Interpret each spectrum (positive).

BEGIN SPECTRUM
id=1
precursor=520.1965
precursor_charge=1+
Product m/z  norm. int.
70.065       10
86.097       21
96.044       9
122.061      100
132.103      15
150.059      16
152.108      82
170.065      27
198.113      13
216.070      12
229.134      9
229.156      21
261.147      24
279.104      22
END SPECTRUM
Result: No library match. No confident formula. Small ions: 96.044 C5H6NO+, 86.097 C5H12N+, 70.065 C4H8N+. Possible markers: 86.097 (leucine or isoleucine immonium). Elutes at 4.7 min.

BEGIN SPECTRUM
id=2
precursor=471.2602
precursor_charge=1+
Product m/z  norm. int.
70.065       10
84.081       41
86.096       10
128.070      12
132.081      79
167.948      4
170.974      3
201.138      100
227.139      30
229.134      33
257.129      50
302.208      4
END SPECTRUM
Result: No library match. No confident formula. Small ions: 132.081 C9H10N+, 128.070 C6H10NO2+, 86.096 C5H12N+, 84.081 C5H10N+, 70.065 C4H8N+. Possible markers: 84.081 (lysine or pipecolate immonium). Elutes at 4.8 min.

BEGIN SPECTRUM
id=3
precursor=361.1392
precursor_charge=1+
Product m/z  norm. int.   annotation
155.037      5
178.086      13           C10H12NO2+ (C8H9NO4 lost)
185.108      14           C12H13N2+ (C6H8O6 lost)
199.123      15           C13H15N2+ (C5H6O6 lost)
200.094      14           C12H12N2O+•
213.102      11           C13H13N2O+ (C5H8O5 lost)
227.118      23           C14H15N2O+ (C4H6O5 lost)
241.099      8
255.113      51           C15H15N2O2+ (C3H6O4 lost)
273.124      100
283.108      33           C16H15N2O3+ (C2H6O3 lost)
301.119      33
315.134      9            C17H19N2O4+ (CH2O2 lost)
343.133      5
END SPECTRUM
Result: Ion C18H21N2O6+, likely [M+H]+ of C18H20N2O6; structure open. Elutes at 4.8 min.
Ranked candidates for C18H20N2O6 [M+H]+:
  CC1=C(CCC(=O)O)C(=Cc2[nH]c(C=O)c(C)c2CCC(=O)O)NC1=O (in silico) 9%
  Cc1c(-c2[nH]c(C=O)c(CCC(=O)O)c2C)[nH]c(C=O)c1CCC(=O)O (in silico) 3%
  Cc1c(C=O)[nH]c(-c2[nH]c(C=O)c(C)c2CCC(=O)O)c1CCC(=O)O (in silico) 3%
  something else 85%

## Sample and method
Organism: Amycolatopsis japonicum
Acquired on: Orbitrap ID-X
Preparation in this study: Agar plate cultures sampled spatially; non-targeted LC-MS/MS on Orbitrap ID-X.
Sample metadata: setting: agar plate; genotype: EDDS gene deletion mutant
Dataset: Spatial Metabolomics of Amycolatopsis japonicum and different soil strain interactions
